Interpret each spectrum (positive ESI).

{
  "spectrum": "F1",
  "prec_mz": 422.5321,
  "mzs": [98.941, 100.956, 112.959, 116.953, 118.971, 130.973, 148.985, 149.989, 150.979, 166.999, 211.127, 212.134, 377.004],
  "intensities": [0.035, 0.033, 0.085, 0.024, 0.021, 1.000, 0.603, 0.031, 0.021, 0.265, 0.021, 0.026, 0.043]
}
Likely inorganic or metal-containing ion. Estimated probability 0.80. Eluted at 2 s.

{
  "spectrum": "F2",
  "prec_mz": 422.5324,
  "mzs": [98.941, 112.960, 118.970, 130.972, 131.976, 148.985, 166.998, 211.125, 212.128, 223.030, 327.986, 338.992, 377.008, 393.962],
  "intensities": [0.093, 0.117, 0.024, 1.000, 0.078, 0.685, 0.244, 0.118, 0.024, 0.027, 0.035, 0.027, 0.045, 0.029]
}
Likely inorganic or metal-containing ion. Estimated probability 0.80. Eluted at 3 s.

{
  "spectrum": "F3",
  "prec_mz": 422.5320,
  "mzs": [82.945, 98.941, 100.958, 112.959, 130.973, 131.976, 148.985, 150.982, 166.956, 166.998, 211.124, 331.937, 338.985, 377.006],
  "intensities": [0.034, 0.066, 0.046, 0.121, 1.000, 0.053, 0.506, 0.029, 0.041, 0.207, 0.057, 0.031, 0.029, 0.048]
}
Likely inorganic or metal-containing ion. Estimated probability 0.80. Eluted at 6 s.

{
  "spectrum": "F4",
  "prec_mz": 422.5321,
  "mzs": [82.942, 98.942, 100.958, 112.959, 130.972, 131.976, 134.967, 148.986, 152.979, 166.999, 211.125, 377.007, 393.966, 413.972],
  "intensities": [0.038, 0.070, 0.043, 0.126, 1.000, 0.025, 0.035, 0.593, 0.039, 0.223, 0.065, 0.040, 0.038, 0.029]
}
Likely inorganic or metal-containing ion. Estimated probability 0.80. Eluted at 8 s.

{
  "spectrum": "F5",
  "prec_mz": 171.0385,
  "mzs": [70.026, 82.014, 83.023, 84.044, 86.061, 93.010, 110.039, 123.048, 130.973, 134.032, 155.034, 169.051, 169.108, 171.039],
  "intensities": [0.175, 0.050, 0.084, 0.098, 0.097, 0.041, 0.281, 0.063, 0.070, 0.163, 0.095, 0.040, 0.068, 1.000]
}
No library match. Formula: undetermined. Small ions: 84.044 C4H6NO+. Eluted at 16 s.

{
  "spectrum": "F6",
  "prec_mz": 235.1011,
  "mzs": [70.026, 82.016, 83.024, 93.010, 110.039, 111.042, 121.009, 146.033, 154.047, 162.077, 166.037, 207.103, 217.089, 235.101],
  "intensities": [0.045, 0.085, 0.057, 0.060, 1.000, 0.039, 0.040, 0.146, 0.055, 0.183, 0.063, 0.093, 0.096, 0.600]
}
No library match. Formula: undetermined. Eluted at 20 s.

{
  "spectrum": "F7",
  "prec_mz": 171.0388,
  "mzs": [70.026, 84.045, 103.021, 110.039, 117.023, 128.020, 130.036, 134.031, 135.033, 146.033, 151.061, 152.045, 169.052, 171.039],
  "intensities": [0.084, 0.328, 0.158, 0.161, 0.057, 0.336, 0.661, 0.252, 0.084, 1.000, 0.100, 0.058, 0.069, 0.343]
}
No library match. Formula: undetermined. Eluted at 20 s.

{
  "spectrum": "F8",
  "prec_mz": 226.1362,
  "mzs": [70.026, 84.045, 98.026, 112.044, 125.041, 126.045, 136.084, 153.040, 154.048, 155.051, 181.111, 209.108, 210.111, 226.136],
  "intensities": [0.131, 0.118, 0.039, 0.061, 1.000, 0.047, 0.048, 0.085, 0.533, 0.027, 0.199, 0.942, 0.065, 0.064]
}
Likely formula C14H15N3 ([M+H]+, ion C14H16N3+). Much of the strong signal is not assigned to this ion. Eluted at 22 s.

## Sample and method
Species: Staphylococcus sp.
MS platform: impact HD
Study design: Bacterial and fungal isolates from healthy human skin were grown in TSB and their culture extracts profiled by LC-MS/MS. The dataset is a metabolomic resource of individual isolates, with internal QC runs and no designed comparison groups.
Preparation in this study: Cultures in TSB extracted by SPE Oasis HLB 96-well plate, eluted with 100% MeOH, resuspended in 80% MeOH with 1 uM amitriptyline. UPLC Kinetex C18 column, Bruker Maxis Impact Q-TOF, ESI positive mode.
Material: culture extract of skin isolate
Extract: SPE HLB, 100% MeOH elution
Setting: human skin isolate
Medium: TSB
Project: Human Skin Microbiome Isolates
Accession: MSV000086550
